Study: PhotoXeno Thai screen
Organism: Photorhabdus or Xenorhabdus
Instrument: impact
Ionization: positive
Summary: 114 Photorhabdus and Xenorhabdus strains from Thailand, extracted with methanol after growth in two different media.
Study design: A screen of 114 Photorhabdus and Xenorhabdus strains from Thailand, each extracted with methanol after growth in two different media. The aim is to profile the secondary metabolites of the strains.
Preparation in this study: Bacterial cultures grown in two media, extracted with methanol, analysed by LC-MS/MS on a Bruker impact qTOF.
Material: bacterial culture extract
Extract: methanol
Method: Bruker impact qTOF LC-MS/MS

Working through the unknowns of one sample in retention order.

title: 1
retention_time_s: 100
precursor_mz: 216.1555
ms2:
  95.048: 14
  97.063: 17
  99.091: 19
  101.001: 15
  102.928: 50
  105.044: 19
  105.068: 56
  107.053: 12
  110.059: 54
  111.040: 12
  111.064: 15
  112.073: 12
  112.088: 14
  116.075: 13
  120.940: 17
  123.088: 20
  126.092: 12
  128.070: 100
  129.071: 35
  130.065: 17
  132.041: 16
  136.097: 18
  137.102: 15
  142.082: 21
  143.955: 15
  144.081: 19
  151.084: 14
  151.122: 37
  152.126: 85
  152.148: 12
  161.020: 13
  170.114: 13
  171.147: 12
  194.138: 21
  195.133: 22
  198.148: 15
Losses from the precursor: C2H6O to 170.114.

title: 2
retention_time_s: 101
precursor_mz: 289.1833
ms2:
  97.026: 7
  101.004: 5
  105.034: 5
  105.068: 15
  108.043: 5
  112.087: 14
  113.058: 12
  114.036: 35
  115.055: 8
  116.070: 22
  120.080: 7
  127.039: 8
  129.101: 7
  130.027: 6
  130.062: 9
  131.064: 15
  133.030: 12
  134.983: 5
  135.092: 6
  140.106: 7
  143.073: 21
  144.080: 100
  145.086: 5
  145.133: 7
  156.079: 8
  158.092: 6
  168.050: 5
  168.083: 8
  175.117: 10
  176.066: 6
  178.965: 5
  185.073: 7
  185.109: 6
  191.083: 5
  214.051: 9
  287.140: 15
By mass alone: 116.070 C5H10NO2+.

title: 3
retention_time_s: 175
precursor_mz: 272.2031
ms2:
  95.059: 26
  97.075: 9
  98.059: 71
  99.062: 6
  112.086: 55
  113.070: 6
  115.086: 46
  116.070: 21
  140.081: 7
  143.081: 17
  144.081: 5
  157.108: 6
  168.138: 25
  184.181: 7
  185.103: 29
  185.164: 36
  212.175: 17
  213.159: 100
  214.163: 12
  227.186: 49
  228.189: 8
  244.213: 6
Tentative composition C12H26N5O2+.
Peak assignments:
- m/z 244.213 C11H26N5O+ (CO lost)
- m/z 227.186 C11H23N4O+ (CH3NO lost)
- m/z 213.159 C11H21N2O2+ (CH5N3 lost)
- m/z 212.175 C11H22N3O+ (CH4N2O lost)
- m/z 185.164 C10H21N2O+ (C2H5N3O lost)
- m/z 185.103 C7H13N4O2+ (C5H13N lost)
- m/z 184.181 C10H22N3+ (C2H4N2O2 lost)
- m/z 168.138 C10H18NO+
- m/z 157.108 C6H13N4O+
- m/z 143.081 C6H11N2O2+
- m/z 140.081 C6H10N3O+
- m/z 116.070 C5H10NO2+
- m/z 115.086 C5H11N2O+
- m/z 113.070 C5H9N2O+
- m/z 112.086 C5H10N3+
- m/z 98.059 C5H8NO+
- m/z 97.075 C5H9N2+
- m/z 95.059 C5H7N2+

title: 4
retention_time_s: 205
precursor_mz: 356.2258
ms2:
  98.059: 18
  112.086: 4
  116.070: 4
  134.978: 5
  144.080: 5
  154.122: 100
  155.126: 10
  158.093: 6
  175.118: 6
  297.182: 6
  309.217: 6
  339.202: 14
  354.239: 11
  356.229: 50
Losses from the precursor: NH3 to 339.202.

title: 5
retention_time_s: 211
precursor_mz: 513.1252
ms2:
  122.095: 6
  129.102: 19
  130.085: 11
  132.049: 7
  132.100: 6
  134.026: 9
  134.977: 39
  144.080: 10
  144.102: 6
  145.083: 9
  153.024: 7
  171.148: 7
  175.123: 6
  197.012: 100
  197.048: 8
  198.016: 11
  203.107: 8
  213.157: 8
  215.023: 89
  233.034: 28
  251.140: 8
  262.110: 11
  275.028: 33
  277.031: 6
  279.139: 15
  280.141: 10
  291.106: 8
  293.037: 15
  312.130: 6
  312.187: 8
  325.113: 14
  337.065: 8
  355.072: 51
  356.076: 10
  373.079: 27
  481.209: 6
Ranked ion formulas (unconfirmed): C20H25N4O10S+ (100% of fragment height).

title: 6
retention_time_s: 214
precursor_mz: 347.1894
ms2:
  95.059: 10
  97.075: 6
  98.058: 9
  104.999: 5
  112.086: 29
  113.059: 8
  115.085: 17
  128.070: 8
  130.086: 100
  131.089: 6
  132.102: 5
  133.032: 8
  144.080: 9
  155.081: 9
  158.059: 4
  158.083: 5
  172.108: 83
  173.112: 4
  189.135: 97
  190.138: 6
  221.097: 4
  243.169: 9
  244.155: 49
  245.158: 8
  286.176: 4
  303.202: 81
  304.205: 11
Losses from the precursor: CO2 to 303.202. By mass alone: 115.085 C5H11N2O+.

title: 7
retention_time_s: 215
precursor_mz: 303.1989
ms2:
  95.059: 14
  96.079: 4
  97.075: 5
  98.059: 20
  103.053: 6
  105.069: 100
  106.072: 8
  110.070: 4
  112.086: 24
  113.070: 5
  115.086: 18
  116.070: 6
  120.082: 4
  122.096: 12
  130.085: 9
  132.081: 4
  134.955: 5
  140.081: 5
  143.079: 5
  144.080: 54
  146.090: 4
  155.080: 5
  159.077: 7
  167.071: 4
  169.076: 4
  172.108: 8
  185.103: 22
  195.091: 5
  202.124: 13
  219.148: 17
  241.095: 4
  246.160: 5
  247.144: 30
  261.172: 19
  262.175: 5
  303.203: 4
By mass alone: 116.070 C5H10NO2+, 115.086 C5H11N2O+.

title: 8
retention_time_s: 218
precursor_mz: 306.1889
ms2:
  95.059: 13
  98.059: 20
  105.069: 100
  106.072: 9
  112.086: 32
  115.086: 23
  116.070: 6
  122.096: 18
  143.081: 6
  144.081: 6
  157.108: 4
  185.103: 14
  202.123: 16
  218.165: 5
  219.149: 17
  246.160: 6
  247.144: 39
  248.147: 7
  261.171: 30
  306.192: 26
By mass alone: 116.070 C5H10NO2+, 115.086 C5H11N2O+. Ranked ion formulas (unconfirmed): C15H24N5O2+ (100% of fragment height).

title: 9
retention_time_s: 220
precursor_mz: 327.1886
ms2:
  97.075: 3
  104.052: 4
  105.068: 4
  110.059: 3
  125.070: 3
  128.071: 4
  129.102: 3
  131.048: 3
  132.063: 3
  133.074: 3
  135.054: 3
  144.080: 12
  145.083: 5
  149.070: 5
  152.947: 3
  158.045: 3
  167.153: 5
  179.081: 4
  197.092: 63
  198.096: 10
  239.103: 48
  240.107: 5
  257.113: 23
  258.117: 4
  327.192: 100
Ranked ion formulas (unconfirmed): C16H27N2O5+ (87% of fragment height).

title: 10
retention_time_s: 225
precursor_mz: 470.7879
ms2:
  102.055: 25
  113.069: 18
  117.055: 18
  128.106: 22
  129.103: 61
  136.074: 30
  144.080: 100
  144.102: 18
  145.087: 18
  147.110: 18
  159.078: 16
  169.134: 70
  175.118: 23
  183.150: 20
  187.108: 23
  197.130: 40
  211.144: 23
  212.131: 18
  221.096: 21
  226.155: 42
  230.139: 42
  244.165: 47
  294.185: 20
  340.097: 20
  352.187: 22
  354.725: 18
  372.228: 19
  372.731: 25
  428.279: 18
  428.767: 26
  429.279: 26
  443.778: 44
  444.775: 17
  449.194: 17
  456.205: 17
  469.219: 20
Losses from the precursor: HCN to 443.778. By mass alone: 147.110 C6H15N2O2+, 102.055 C4H8NO2+.

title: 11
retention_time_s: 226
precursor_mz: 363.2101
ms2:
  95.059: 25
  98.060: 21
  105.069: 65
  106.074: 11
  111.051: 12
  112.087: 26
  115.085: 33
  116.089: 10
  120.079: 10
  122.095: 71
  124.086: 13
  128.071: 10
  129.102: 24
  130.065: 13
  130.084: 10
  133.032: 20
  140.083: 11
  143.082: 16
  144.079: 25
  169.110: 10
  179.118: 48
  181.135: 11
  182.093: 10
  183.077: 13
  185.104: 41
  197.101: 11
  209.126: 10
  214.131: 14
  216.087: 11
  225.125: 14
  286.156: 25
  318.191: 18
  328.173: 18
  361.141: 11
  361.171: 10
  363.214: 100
Losses from the precursor: H2O + NH3 to 328.173, CH3NO to 318.191. By mass alone: 115.085 C5H11N2O+.

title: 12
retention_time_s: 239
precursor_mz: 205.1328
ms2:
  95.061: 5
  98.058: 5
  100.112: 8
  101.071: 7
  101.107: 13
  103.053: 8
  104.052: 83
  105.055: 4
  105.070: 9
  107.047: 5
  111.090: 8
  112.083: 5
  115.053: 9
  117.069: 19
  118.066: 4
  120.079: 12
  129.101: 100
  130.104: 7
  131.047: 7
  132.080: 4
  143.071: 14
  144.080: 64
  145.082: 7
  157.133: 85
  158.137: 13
Tentative composition C12H17N2O+.
Peak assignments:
- m/z 132.080 C9H10N+ (C3H7NO lost)
- m/z 131.047 C9H7O+ (C3H10N2 lost)
- m/z 120.079 C8H10N+ (C4H7NO lost)
- m/z 118.066 C8H8N+ (C4H9NO lost)
- m/z 117.069 C9H9+ (C3H8N2O lost)
- m/z 115.053 C9H7+ (C3H10N2O lost)
- m/z 111.090 C6H11N2+ (C6H6O lost)
- m/z 107.047 C7H7O+ (C5H10N2 lost)
- m/z 105.070 C8H9+
- m/z 103.053 C8H7+
- m/z 101.107 C5H13N2+
- m/z 101.071 C4H9N2O+
- m/z 100.112 C6H14N+
- m/z 98.058 C5H8NO+
- m/z 95.061 C5H7N2+

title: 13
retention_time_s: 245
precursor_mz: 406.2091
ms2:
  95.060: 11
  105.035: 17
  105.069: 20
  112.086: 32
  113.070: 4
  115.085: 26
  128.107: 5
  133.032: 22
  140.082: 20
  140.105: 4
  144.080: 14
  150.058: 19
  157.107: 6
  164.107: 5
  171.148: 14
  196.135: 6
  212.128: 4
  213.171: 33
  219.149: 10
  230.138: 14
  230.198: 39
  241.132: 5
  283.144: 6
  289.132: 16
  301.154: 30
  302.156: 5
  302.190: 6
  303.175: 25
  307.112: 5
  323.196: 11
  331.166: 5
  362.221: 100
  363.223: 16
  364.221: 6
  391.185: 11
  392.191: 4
Losses from the precursor: CO2 to 362.221. By mass alone: 115.085 C5H11N2O+.

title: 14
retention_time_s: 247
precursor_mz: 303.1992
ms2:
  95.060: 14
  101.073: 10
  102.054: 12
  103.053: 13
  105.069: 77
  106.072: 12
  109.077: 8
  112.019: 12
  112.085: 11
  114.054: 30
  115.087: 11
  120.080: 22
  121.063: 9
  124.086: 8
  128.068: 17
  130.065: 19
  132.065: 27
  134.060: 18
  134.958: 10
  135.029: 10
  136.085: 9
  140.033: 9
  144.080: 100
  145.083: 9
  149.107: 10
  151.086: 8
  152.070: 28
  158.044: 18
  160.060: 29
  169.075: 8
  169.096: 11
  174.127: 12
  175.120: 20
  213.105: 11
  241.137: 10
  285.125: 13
By mass alone: 102.054 C4H8NO2+, 95.060 C5H7N2+. Ranked ion formulas (unconfirmed): C13H27N4O4+ (92% of fragment height).

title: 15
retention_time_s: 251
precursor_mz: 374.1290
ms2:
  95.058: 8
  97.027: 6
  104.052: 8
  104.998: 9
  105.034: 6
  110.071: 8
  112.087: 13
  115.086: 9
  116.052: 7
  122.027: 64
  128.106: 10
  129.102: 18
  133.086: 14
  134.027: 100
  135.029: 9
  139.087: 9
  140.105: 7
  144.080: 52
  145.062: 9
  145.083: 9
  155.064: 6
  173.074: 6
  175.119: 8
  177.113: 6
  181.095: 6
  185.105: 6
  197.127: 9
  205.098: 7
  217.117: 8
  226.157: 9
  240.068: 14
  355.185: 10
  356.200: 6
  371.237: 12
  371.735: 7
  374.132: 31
Tentative composition C16H21N3NaO6+. Another ion of the same compound would help confirm this. Some main peaks are unassigned, so the spectrum may be mixed.

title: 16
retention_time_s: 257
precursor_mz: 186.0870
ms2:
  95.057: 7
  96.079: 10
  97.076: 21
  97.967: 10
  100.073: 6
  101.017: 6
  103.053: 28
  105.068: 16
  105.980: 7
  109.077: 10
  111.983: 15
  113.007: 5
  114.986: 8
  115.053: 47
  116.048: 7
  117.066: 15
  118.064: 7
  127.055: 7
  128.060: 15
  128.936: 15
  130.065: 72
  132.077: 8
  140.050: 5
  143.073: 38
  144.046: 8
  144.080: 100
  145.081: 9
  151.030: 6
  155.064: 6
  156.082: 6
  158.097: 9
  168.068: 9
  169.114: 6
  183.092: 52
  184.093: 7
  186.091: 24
By mass alone: 109.077 C6H9N2+, 97.076 C5H9N2+.
